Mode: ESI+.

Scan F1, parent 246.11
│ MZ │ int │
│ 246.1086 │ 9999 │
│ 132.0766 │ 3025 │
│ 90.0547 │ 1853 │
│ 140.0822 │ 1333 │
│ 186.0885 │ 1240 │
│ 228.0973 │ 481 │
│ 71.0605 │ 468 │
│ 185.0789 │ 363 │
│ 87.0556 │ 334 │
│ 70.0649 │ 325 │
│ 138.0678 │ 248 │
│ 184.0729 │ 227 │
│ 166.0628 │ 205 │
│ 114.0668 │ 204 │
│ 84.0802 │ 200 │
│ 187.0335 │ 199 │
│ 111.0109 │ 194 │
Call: Low-mass fragments fit 140.0822 C6H10N3O+, 90.0547 C3H8NO2+, 87.0556 C3H7N2O+, 84.0802 C5H10N+, 71.0605 C3H7N2+, 70.0649 C4H8N+. No confident formula. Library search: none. RT = 11.3 min

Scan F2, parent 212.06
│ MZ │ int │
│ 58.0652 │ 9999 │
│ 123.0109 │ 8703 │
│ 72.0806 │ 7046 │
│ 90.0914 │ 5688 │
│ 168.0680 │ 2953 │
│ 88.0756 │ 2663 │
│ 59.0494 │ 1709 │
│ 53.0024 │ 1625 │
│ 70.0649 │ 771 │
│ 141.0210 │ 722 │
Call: Low-mass fragments fit 90.0914 C4H12NO+, 88.0756 C4H10NO+, 72.0806 C4H10N+, 70.0649 C4H8N+, 59.0494 C3H7O+, 58.0652 C3H8N+. No confident formula. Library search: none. RT = 11.3 min

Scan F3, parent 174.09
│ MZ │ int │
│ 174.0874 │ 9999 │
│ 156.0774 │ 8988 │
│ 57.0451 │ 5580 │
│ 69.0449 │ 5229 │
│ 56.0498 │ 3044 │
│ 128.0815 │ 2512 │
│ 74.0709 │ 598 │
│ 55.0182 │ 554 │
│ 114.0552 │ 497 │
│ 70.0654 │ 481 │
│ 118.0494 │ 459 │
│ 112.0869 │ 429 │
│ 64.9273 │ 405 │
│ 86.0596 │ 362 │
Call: Low-mass fragments fit 70.0654 C4H8N+, 56.0498 C3H6N+, 55.0182 C3H3O+. No confident formula. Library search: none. RT = 11.3 min

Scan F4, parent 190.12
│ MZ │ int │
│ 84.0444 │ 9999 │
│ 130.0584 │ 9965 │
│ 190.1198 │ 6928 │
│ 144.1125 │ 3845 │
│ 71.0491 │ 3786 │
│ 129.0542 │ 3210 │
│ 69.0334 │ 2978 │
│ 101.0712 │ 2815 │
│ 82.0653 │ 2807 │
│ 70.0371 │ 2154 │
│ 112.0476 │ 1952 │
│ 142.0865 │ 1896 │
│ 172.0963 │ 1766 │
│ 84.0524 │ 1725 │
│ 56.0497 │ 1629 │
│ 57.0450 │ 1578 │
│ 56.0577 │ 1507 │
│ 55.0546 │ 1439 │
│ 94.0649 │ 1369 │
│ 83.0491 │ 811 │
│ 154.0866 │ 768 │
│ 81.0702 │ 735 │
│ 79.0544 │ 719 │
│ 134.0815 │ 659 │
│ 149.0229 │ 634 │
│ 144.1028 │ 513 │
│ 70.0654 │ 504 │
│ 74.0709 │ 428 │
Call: Low-mass fragments fit 142.0865 C7H12NO2+, 134.0815 C5H12NO3+, 101.0712 C4H9N2O+, 94.0649 C6H8N+, 84.0444 C4H6NO+, 83.0491 C5H7O+, 82.0653 C5H8N+, 81.0702 C6H9+, 79.0544 C6H7+, 71.0491 C4H7O+, 70.0654 C4H8N+, 69.0334 C4H5O+, 57.0450 C2H5N2+, 56.0497 C3H6N+, 55.0546 C4H7+. No confident formula. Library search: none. RT = 11.3 min

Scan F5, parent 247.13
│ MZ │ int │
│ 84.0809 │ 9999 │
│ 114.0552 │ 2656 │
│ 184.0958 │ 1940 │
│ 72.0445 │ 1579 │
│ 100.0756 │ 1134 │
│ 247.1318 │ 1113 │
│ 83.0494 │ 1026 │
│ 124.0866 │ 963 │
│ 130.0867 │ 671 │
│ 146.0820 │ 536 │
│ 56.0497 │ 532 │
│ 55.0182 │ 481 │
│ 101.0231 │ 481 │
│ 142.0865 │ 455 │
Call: Low-mass fragments fit 130.0867 C6H12NO2+, 124.0866 C6H10N3+, 114.0552 C5H8NO2+, 100.0756 C5H10NO+, 84.0809 C5H10N+, 83.0494 C5H7O+, 72.0445 C3H6NO+, 56.0497 C3H6N+. No confident formula. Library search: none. RT = 11.3 min

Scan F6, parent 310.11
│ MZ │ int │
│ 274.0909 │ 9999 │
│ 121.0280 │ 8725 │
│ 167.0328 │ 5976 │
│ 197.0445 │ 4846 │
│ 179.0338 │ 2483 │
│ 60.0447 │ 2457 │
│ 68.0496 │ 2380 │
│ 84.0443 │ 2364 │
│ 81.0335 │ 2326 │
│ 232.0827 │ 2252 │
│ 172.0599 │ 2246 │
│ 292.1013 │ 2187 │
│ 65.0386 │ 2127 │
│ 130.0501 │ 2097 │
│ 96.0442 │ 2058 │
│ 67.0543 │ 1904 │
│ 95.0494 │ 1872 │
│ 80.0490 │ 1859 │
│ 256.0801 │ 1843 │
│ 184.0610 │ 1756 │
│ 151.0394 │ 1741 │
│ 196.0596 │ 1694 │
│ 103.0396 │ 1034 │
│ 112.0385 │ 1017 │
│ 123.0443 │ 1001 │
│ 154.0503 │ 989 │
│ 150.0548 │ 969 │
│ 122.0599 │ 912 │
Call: Low-mass fragments fit 154.0503 C7H8NO3+, 130.0501 C5H8NO3+, 123.0443 C7H7O2+, 122.0599 C7H8NO+, 103.0396 C4H7O3+, 96.0442 C5H6NO+, 95.0494 C6H7O+, 84.0443 C4H6NO+, 81.0335 C5H5O+, 80.0490 C5H6N+, 68.0496 C4H6N+, 67.0543 C5H7+, 65.0386 C5H5+, 60.0447 C2H6NO+. No confident formula. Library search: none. RT = 11.3 min

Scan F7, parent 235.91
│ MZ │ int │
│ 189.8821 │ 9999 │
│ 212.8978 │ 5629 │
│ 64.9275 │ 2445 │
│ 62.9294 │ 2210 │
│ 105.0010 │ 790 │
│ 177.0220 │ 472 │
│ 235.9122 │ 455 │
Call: Reads as inorganic or metal-containing ion. (p = 0.80). RT = 11.3 min

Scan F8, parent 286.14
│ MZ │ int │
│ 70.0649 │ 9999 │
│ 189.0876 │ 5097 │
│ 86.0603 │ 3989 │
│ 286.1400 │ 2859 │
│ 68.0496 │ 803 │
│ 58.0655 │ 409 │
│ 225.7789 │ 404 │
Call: Low-mass fragments fit 86.0603 C4H8NO+, 70.0649 C4H8N+, 68.0496 C4H6N+. No confident formula. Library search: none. RT = 11.3 min

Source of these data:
Organism or sample type: Homo sapiens
Acquired on: Q Exactive
Sample metadata: extract: chloroform/methanol/water (1:3:1); smoking: ExSmoker; method: pHILIC, Q Exactive, positive mode MS/MS; material: urine; clinical group: resistant hypertension patients
Study: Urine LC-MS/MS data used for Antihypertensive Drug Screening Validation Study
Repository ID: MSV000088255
